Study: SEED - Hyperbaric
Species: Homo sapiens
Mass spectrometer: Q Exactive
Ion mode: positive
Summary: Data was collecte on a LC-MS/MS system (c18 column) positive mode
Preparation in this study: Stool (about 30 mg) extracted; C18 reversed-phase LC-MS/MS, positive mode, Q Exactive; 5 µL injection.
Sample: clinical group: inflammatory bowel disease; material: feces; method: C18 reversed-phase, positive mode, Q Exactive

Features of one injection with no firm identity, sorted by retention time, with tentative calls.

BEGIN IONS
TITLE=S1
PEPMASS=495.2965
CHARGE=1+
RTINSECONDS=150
56.0499 5 C3H6N+
70.0655 15 C4H8N+
72.0811 8 C4H10N+
84.0809 37 C5H10N+
86.0965 22 C5H12N+
98.0965 8 C6H12N+
100.0757 22 C5H10NO+
110.0714 23 C5H8N3+
112.1122 25 C7H14N+
129.1023 31 C6H13N2O+
129.1386 6 C7H17N2+
155.1180 17 C8H15N2O+
213.0911 6 C14H13O2+
223.1559 5 C11H19N4O+
225.0914 9 C15H13O2+
251.1505 6 C12H19N4O2+
271.0960 7 C16H15O4+
421.2124 7 C25H29N2O4+
452.2552 11 C26H34N3O4+
466.2708 21 C27H36N3O4+
478.2709 9 C28H36N3O4+
495.2971 100 C28H39N4O4+ precursor
END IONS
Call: C28H39N4O4+; most likely C28H38N4O4 as [M+H]+. No structure assigned. (p = 0.83).
Chance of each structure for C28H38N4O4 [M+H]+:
O=C1CC2NCCCNCCCCN(CCCN1)C(=O)CCc1ccc(O)c(c1)Oc1ccc2cc1 (in silico), p=17%
none of these, p=83%

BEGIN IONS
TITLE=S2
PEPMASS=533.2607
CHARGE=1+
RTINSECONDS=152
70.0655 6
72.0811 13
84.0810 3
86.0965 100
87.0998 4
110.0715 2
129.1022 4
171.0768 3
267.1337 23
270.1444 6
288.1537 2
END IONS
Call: Fragments with one fitting formula: 86.0965 C5H12N+, 72.0811 C4H10N+, 70.0655 C4H8N+. Possible markers: 86.0965 (leucine or isoleucine immonium). Candidate ion formulas, none certain: C26H37N4O8+ (score 0.10, explains 92%).

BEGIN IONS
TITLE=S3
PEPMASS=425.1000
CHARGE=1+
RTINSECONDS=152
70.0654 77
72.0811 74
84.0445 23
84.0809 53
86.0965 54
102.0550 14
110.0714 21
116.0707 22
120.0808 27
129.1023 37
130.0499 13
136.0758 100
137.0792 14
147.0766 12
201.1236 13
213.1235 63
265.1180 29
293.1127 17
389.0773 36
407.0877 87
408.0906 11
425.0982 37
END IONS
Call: Fragments with one fitting formula: 147.0766 C5H11N2O3+, 136.0758 C8H10NO+, 130.0499 C5H8NO3+, 129.1023 C6H13N2O+, 120.0808 C8H10N+, 116.0707 C5H10NO2+, 110.0714 C5H8N3+, 102.0550 C4H8NO2+, 86.0965 C5H12N+, 84.0809 C5H10N+, 84.0445 C4H6NO+, 72.0811 C4H10N+, 70.0654 C4H8N+. Possible markers: 136.0758 (tyrosine immonium), 120.0808 (phenylalanine immonium), 110.0714 (histidine immonium).

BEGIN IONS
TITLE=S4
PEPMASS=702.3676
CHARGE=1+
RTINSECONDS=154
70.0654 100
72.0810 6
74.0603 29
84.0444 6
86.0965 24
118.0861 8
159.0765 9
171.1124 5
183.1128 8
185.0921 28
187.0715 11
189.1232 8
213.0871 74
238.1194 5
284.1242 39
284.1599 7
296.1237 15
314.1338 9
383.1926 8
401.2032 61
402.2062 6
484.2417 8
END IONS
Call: Fragments with one fitting formula: 159.0765 C6H11N2O3+, 118.0861 C5H12NO2+, 86.0965 C5H12N+, 84.0444 C4H6NO+, 74.0603 C3H8NO+, 72.0810 C4H10N+, 70.0654 C4H8N+. Possible markers: 86.0965 (leucine or isoleucine immonium), 70.0654 (proline immonium).

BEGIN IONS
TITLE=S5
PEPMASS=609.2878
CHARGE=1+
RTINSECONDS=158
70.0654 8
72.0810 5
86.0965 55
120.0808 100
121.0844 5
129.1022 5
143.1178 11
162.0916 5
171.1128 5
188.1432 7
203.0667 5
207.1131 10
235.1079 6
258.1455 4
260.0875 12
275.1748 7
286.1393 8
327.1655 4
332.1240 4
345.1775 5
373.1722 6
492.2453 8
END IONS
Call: Fragments with one fitting formula: 120.0808 C8H10N+, 86.0965 C5H12N+, 70.0654 C4H8N+. Possible markers: 120.0808 (phenylalanine immonium), 86.0965 (leucine or isoleucine immonium).

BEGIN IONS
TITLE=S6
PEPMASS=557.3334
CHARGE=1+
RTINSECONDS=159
70.0654 3
86.0965 36 C5H12N+
120.0808 100 C8H10N+
121.0842 4
132.1019 4 C6H14NO2+
166.0864 5 C9H12NO2+
233.1653 3
279.1700 50 C15H23N2O3+
280.1729 4
END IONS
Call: Ion formula probably C30H45N4O6+. (p = 0.86)

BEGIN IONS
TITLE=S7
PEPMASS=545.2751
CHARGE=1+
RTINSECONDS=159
56.0500 12 C3H6N+
70.0654 100 C4H8N+
86.0965 20 C5H12N+
87.0554 30 C3H7N2O+
104.0529 63 C4H10NS+
141.0659 9 C6H9N2O2+
158.0926 26 C6H12N3O2+
167.0815 9 C8H11N2O2+
181.0971 13 C9H13N2O2+
184.1081 10 C8H14N3O2+
186.0874 27 C7H12N3O3+
201.1056 16 C9H17N2OS+
212.1031 51 C9H14N3O3+
228.1165 8 C10H18N3OS+
229.1006 15
238.1190 8 C11H16N3O3+
283.1399 28 C12H19N4O4+
343.1437 23 C14H23N4O4S+
386.1857 6 C16H28N5O4S+
414.1806 19 C17H28N5O5S+
414.2358 17 C18H32N5O6+
545.2753 27 C23H41N6O7S+ precursor
END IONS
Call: Ion formula probably C23H41N6O7S+. (p = 0.56)

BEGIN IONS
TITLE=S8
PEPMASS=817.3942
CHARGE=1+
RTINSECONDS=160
70.0655 100 C4H8N+
86.0965 15 C5H12N+
118.0864 6 C5H12NO2+
125.0709 5 C6H9N2O+
141.1022 6 C7H13N2O+
159.0765 9 C6H11N2O3+
171.0766 16 C7H11N2O3+
183.1130 6 C9H15N2O2+
185.0922 33 C8H13N2O3+
187.0714 13 C7H11N2O4+
189.1234 9 C8H17N2O3+
201.1234 73 C9H17N2O3+
213.0871 90 C9H13N2O4+
214.0912 5
229.1184 22 C10H17N2O4+
284.1238 45 C12H18N3O5+
298.1393 21 C13H20N3O5+
314.1350 7
383.1936 9
399.1910 10
401.2035 91
402.2068 9
END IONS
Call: Ion formula probably C34H57N8O15+. (p = 0.50)
